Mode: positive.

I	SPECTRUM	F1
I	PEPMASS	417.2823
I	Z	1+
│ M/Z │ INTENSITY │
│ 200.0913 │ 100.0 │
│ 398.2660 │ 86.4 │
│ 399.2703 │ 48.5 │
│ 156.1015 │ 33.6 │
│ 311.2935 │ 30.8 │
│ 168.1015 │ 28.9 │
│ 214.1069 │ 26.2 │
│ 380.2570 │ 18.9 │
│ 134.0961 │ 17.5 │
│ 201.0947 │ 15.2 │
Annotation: Likely formula C25H37NO4 ([M+H]+, ion C25H38NO4+). What was isolated is the M+1 isotope of that ion. Confidence 0.73. Retention time: 9.2 min.

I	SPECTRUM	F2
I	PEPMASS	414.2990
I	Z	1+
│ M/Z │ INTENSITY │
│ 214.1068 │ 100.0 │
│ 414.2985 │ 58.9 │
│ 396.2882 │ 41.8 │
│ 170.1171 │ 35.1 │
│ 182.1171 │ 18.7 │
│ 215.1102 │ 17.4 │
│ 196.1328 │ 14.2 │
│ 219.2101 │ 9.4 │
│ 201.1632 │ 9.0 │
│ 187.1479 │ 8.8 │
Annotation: Likely formula C26H39NO3 ([M+H]+, ion C26H40NO3+). Retention time: 9.2 min.

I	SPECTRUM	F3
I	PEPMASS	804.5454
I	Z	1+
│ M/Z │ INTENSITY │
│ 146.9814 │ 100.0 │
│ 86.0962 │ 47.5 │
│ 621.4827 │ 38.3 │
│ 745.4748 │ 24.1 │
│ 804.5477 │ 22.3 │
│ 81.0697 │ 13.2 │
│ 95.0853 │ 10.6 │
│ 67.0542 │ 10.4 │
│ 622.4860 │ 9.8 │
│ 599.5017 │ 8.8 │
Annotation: A weak lead: PC 36:4, C44H80NO8P, [M+Na]+. Confidence 0.60. Retention time: 9.2 min.
Fragment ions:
  67.0542 = C5H7+
  81.0697 = C6H9+
  86.0962 = C5H12N+
  95.0853 = C7H11+
  146.9814 = C2H5NaO4P+
  599.5017 = C39H67O4+
  745.4748 = C41H71NaO8P+ (loss of C3H9N)
  804.5477 = precursor

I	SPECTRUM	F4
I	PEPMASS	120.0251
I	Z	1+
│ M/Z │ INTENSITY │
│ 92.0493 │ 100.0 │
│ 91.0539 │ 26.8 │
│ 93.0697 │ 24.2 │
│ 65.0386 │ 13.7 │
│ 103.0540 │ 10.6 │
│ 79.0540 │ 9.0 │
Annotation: Formula: undetermined. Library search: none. Retention time: 9.2 min.

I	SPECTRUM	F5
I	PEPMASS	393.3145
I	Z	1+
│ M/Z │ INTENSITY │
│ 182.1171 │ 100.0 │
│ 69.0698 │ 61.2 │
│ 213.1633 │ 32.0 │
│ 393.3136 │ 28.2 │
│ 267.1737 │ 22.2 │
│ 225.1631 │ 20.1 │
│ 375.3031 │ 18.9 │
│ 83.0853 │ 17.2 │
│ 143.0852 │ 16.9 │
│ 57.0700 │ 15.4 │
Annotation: Ion formula C28H41O+; adduct and structure open. Likely class: Steroids and steroid derivatives. Confidence 0.96. Retention time: 9.2 min.
Fragment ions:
  57.0700 = C4H9+
  69.0698 = C5H9+
  83.0853 = C6H11+
  143.0852 = C11H11+
  213.1633 = C16H21+
  225.1631 = C17H21+
  267.1737 = C19H23O+
  375.3031 = C28H39+ (loss of H2O)
  393.3136 = precursor

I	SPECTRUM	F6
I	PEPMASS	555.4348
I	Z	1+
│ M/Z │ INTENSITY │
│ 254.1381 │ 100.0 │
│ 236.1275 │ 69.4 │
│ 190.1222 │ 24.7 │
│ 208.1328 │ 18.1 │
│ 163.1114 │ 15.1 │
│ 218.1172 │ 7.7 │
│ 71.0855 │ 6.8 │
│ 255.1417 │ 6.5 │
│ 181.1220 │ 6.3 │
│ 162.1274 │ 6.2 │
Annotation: Tentative composition C31H59N2O6+. Confidence 0.57. Retention time: 9.2 min.
Fragment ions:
  71.0855 = C5H11+
  162.1274 = C11H16N+
  163.1114 = C11H15O+
  181.1220 = C11H17O2+
  190.1222 = C12H16NO+
  208.1328 = C12H18NO2+
  218.1172 = C13H16NO2+
  236.1275 = C13H18NO3+
  254.1381 = C13H20NO4+

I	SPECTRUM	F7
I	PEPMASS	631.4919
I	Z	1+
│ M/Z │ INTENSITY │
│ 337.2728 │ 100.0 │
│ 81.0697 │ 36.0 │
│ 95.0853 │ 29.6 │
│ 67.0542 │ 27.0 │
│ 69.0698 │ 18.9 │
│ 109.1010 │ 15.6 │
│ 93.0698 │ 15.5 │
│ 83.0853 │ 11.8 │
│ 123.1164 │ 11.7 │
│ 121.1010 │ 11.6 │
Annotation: Tentative composition C39H67O6+. Retention time: 9.3 min.
Fragment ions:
  67.0542 = C5H7+
  69.0698 = C5H9+
  81.0697 = C6H9+
  83.0853 = C6H11+
  93.0698 = C7H9+
  95.0853 = C7H11+
  109.1010 = C8H13+
  121.1010 = C9H13+
  123.1164 = C9H15+
  337.2728 = C21H37O3+

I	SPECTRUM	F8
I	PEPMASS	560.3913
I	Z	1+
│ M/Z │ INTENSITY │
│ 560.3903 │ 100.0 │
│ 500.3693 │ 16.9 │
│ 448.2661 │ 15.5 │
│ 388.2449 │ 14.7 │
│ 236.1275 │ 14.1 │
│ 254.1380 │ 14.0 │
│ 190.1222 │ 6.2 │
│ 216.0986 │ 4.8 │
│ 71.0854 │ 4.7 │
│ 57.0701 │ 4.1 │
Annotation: Likely formula C31H55NO6 ([M+Na]+, ion C31H55NNaO6+). This scan alone may not settle the call. Confidence 0.75. Retention time: 9.3 min.
Fragment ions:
  57.0701 = C4H9+
  71.0854 = C5H11+
  190.1222 = C12H16NO+
  216.0986 = C11H15NNaO2+
  236.1275 = C13H18NO3+
  254.1380 = C13H20NO4+
  388.2449 = C21H35NNaO4+
  448.2661 = C23H39NNaO6+
  500.3693 = C29H51NNaO4+ (loss of C2H4O2)
  560.3903 = precursor

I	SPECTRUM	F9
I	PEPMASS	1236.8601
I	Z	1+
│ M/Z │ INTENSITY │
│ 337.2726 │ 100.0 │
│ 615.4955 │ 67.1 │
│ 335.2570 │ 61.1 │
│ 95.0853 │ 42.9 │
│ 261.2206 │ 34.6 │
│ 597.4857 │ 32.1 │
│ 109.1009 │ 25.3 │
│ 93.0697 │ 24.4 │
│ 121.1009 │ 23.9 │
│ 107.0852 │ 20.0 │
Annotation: Low-mass fragments fit 121.1009 C9H13+, 109.1009 C8H13+, 107.0852 C8H11+, 95.0853 C7H11+, 93.0697 C7H9+. Formula: undetermined. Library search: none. Retention time: 9.3 min.

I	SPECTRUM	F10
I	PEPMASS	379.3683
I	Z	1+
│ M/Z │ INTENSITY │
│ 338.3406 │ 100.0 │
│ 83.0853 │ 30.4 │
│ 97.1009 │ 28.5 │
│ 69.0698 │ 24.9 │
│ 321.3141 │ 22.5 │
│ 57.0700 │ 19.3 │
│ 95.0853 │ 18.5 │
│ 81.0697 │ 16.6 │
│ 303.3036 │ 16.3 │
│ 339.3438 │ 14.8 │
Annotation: Low-mass fragments fit 97.1009 C7H13+, 95.0853 C7H11+, 83.0853 C6H11+, 81.0697 C6H9+, 69.0698 C5H9+, 57.0700 C4H9+. Candidate ion formulas, none certain: C24H47N2O+ (score 0.27, explains 95%). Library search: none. Retention time: 9.3 min.

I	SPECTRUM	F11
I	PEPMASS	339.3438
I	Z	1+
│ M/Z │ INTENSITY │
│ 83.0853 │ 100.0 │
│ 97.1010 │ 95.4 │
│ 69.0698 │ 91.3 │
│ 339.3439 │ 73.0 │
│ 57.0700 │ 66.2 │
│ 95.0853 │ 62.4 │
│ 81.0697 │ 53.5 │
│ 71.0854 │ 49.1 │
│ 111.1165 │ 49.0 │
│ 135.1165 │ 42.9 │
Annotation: Likely formula C22H43NO ([M+H]+, ion C22H44NO+). What was isolated is the M+1 isotope of that ion. Confidence 0.88. Retention time: 9.3 min.

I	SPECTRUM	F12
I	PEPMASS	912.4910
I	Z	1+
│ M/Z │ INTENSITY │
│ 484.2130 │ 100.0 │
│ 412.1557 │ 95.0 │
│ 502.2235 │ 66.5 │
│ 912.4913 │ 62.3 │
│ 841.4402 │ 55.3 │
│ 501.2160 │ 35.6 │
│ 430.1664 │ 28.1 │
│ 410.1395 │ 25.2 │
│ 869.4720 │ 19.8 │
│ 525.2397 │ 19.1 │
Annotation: Formula: undetermined. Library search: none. Retention time: 9.3 min.

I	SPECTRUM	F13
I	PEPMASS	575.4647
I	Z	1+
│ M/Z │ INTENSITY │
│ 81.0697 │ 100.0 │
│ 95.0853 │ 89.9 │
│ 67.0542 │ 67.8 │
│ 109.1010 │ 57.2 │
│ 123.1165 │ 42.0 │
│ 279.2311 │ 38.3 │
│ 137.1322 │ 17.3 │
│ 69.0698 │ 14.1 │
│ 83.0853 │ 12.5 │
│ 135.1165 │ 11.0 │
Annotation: Tentative composition C36H63O5+. Confidence 0.86. Retention time: 9.3 min.
Fragment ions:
  67.0542 = C5H7+
  69.0698 = C5H9+
  81.0697 = C6H9+
  83.0853 = C6H11+
  95.0853 = C7H11+
  109.1010 = C8H13+
  123.1165 = C9H15+
  135.1165 = C10H15+
  137.1322 = C10H17+
  279.2311 = C18H31O2+

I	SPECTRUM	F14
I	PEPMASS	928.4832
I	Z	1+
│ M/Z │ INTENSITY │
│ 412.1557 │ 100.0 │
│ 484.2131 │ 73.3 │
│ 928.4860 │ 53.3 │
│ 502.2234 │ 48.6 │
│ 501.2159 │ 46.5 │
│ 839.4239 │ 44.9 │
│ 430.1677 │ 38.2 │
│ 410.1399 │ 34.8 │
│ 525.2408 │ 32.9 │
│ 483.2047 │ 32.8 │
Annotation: Formula: undetermined. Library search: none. Retention time: 9.3 min.

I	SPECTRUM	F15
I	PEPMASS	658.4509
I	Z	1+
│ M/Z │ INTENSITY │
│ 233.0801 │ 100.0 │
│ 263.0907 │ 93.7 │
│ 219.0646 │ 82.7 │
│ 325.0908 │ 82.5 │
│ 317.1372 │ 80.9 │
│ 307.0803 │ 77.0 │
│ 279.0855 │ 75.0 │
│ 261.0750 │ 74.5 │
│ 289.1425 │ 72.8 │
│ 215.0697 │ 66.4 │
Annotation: Tentative composition C35H64NO10+. Confidence 0.67. Retention time: 9.3 min.
Fragment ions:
  215.0697 = C13H11O3+
  219.0646 = C12H11O4+
  233.0801 = C13H13O4+
  261.0750 = C14H13O5+
  263.0907 = C14H15O5+
  279.0855 = C14H15O6+
  289.1425 = C17H21O4+
  307.0803 = C15H15O7+
  317.1372 = C18H21O5+
  325.0908 = C15H17O8+

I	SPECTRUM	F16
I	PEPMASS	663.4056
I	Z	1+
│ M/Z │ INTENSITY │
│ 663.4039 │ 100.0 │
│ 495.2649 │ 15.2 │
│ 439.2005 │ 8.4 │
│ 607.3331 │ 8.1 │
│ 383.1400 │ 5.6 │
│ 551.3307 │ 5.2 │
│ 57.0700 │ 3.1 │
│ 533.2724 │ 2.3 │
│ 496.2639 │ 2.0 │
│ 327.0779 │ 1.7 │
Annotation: Low-mass fragments fit 57.0700 C4H9+. Formula: undetermined. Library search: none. Retention time: 9.3 min.

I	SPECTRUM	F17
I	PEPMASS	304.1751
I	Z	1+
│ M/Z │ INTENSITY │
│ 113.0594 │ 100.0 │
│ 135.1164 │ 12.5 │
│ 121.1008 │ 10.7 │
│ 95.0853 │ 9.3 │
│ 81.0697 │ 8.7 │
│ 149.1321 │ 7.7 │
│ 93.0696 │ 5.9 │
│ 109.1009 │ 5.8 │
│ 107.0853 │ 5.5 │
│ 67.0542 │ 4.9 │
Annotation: [M+NH4]+ of C14H22O6; best candidate, uncertain: C=C(C)C(=O)OCCOCCOCCOC(=O)C(=C)C. Confidence 0.68. Retention time: 9.3 min.
Fragment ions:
  67.0542 = C5H7+
  81.0697 = C6H9+
  93.0696 = C7H9+
  95.0853 = C7H11+
  107.0853 = C8H11+
  109.1009 = C8H13+
  113.0594 = C6H9O2+
  121.1008 = C9H13+
  135.1164 = C10H15+
  149.1321 = C11H17+
Chance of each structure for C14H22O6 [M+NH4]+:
  C=C(C)C(=O)OCCOCCOCCOC(=O)C(=C)C 0.68
  something else 0.32

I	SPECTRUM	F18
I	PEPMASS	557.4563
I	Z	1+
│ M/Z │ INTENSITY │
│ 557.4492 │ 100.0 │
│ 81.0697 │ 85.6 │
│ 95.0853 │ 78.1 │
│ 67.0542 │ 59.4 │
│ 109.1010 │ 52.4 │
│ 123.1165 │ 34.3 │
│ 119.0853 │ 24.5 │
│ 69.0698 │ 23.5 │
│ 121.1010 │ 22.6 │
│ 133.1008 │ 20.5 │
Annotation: Candidate ion formulas, none certain: C36H61O4+ (score 0.85, explains 100%). Under C36H61O4+: assigned ions: 133.1008 C10H13+, 123.1165 C9H15+, 121.1010 C9H13+, 119.0853 C9H11+, 109.1010 C8H13+, 95.0853 C7H11+, 81.0697 C6H9+, 69.0698 C5H9+, 67.0542 C5H7+. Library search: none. Retention time: 9.3 min.

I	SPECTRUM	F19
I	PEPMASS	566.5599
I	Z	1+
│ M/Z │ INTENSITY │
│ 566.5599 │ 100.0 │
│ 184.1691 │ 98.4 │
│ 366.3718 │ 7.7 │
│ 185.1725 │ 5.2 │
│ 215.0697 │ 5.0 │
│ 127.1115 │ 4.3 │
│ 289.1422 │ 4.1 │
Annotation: Likely formula C35H71N3O2 ([M+H]+, ion C35H72N3O2+). Confidence 0.86. Retention time: 9.3 min.
Fragment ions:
  127.1115 = C8H15O+
  184.1691 = C11H22NO+
  366.3718 = C24H48NO+
  566.5599 = precursor
Chance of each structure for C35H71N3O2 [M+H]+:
  CCCCCCCCCCCCCCCCCCCC(=O)NCCCCNCCCNC(=O)CCCCCCC (in silico) 0.14
  something else 0.86

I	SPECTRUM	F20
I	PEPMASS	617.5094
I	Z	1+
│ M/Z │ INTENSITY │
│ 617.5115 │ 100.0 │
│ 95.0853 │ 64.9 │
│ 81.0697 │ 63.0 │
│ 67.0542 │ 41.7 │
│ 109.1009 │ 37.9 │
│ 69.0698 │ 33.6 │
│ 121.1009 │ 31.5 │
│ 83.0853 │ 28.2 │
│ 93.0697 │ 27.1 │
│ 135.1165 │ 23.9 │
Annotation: Tentative composition C39H69O5+. Retention time: 9.4 min.
Fragment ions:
  67.0542 = C5H7+
  69.0698 = C5H9+
  81.0697 = C6H9+
  83.0853 = C6H11+
  93.0697 = C7H9+
  95.0853 = C7H11+
  109.1009 = C8H13+
  121.1009 = C9H13+
  135.1165 = C10H15+
  617.5115 = precursor

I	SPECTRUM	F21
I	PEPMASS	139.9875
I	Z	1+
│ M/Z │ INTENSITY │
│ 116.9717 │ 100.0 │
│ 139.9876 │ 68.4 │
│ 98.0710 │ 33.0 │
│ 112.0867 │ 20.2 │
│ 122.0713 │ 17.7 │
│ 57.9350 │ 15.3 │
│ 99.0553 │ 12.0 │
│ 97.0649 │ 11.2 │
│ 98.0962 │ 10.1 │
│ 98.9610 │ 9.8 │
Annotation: Formula: undetermined. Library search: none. Retention time: 9.4 min.

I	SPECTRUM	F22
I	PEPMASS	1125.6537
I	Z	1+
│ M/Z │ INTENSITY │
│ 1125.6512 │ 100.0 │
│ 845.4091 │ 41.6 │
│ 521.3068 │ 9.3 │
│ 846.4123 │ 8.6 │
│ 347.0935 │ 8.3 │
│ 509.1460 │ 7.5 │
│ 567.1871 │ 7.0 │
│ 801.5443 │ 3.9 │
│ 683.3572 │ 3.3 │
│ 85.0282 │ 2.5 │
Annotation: Low-mass fragments fit 85.0282 C4H5O2+. Formula: undetermined. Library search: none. Retention time: 9.4 min.

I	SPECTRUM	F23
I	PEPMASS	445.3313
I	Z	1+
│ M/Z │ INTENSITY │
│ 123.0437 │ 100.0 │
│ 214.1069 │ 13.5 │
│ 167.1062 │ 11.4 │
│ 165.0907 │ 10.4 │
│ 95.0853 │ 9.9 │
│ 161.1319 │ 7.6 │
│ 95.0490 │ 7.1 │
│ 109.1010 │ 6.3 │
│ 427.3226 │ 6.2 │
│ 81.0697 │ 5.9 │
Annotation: Tentative composition C28H45O4+. Confidence 0.76. Retention time: 9.4 min.
Fragment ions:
  81.0697 = C6H9+
  95.0490 = C6H7O+
  95.0853 = C7H11+
  109.1010 = C8H13+
  123.0437 = C7H7O2+
  161.1319 = C12H17+
  165.0907 = C10H13O2+
  167.1062 = C10H15O2+

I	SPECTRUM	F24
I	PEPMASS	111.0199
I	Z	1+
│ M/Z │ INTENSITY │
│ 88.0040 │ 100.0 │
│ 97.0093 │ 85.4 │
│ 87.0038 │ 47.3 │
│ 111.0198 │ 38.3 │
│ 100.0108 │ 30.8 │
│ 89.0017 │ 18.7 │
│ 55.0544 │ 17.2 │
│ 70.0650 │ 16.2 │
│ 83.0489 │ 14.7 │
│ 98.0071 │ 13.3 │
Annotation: Formula: undetermined. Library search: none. Retention time: 9.4 min.

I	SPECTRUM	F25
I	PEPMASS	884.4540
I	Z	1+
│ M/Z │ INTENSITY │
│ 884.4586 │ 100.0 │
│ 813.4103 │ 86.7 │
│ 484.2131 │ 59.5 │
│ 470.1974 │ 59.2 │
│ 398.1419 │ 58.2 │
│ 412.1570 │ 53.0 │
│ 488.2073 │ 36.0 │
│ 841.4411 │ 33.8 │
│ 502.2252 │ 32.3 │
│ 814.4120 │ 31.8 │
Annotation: Formula: undetermined. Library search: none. Retention time: 9.4 min.

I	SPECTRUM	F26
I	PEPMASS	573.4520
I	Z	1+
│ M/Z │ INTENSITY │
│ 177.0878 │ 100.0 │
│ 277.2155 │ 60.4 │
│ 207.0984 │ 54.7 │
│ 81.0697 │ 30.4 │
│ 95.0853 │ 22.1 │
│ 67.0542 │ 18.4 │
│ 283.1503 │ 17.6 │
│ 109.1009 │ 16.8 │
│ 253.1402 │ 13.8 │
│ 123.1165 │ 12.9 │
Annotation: Low-mass fragments fit 123.1165 C9H15+, 109.1009 C8H13+, 95.0853 C7H11+, 81.0697 C6H9+, 67.0542 C5H7+. Formula: undetermined. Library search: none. Retention time: 9.5 min.

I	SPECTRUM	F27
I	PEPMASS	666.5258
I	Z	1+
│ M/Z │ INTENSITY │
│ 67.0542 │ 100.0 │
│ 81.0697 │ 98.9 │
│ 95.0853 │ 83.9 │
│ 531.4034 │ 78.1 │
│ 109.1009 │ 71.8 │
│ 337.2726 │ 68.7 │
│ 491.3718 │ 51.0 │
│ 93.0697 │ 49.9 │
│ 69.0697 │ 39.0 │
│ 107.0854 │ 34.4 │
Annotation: Tentative composition C39H72NO7+. This ion alone may not settle the call. Confidence 0.71. Retention time: 9.5 min.
Fragment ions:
  67.0542 = C5H7+
  69.0697 = C5H9+
  81.0697 = C6H9+
  93.0697 = C7H9+
  95.0853 = C7H11+
  107.0854 = C8H11+
  109.1009 = C8H13+
  337.2726 = C21H37O3+
  491.3718 = C30H51O5+

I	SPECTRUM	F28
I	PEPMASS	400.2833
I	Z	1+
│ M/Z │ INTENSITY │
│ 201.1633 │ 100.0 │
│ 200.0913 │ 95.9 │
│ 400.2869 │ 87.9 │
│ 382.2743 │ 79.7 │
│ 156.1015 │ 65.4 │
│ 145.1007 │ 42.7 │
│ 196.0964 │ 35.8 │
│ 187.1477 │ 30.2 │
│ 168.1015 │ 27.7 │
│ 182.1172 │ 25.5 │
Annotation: Low-mass fragments fit 156.1015 C8H14NO2+, 145.1007 C11H13+. Formula: undetermined. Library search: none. Retention time: 9.6 min.

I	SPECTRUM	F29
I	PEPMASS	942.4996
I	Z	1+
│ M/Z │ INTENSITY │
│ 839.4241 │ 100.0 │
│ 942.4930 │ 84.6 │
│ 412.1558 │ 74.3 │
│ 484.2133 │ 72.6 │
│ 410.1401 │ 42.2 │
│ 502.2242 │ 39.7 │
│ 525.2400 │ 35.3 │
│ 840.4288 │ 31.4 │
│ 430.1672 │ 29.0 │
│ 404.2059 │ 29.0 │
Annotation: Formula: undetermined. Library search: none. Retention time: 9.6 min.

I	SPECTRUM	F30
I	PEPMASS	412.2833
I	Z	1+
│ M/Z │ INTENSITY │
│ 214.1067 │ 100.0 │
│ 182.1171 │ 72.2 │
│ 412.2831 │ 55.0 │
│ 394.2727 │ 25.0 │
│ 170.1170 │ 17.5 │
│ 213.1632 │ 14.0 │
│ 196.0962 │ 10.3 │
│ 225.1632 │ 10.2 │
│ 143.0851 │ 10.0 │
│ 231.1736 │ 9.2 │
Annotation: Ion formula C26H38NO3+; adduct and structure open. Confidence 0.99. Retention time: 9.6 min.
Fragment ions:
  143.0851 = C11H11+
  170.1170 = C9H16NO2+
  182.1171 = C10H16NO2+
  196.0962 = C10H14NO3+
  213.1632 = C16H21+
  225.1632 = C17H21+
  231.1736 = C16H23O+
  394.2727 = C26H36NO2+ (loss of H2O)
  412.2831 = precursor

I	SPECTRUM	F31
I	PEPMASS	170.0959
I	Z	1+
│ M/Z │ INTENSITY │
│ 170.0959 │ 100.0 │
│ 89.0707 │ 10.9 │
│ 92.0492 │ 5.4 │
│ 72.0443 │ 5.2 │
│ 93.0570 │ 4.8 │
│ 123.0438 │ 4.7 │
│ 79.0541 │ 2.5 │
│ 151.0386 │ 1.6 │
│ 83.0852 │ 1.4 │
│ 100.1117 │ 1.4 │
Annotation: Ion formula C12H12N+; adduct and structure open. This scan alone may not settle the call. Retention time: 9.6 min.

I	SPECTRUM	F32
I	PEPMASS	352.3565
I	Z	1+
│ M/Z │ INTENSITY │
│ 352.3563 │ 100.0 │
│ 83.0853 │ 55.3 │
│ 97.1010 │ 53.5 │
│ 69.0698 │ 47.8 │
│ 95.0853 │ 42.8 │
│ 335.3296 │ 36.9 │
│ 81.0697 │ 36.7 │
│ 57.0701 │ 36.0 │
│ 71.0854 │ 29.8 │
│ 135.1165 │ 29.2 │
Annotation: Likely formula C23H45NO ([M+H]+, ion C23H46NO+). Likely class: Fatty Acyls. Confidence 0.93. Retention time: 9.6 min.
Fragment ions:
  57.0701 = C4H9+
  69.0698 = C5H9+
  71.0854 = C5H11+
  81.0697 = C6H9+
  83.0853 = C6H11+
  95.0853 = C7H11+
  97.1010 = C7H13+
  135.1165 = C10H15+
  335.3296 = C23H43O+ (loss of NH3)
  352.3563 = precursor

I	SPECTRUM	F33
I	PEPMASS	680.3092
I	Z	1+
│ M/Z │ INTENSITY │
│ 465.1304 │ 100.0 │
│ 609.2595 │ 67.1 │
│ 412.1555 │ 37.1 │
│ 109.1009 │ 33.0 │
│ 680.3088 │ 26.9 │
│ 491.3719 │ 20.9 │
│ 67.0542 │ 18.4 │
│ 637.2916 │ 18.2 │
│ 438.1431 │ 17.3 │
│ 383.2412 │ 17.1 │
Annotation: Low-mass fragments fit 109.1009 C8H13+, 67.0542 C5H7+. Formula: undetermined. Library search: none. Retention time: 9.6 min.

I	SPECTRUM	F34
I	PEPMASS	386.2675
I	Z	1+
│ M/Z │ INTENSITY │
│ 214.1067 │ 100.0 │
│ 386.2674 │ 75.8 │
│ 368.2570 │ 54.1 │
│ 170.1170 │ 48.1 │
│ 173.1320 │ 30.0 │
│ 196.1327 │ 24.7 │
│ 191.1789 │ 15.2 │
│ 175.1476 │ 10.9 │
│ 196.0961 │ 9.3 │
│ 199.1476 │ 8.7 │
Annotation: Likely formula C24H35NO3 ([M+H]+, ion C24H36NO3+). Confidence 0.92. Retention time: 9.6 min.
Fragment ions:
  170.1170 = C9H16NO2+
  173.1320 = C13H17+
  175.1476 = C13H19+
  191.1789 = C14H23+
  196.0961 = C10H14NO3+
  196.1327 = C11H18NO2+
  199.1476 = C15H19+
  368.2570 = C24H34NO2+ (loss of H2O)
  386.2674 = precursor

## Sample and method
Species: Alternaria
Acquired on: Q Exactive
Method: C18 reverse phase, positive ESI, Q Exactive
Extract: ethyl acetate
Time: 3 weeks
Material: fungal culture extract
Project: Chemical and Genetic Fungal Diversity
Tags: LCMS, ALTERNARIA
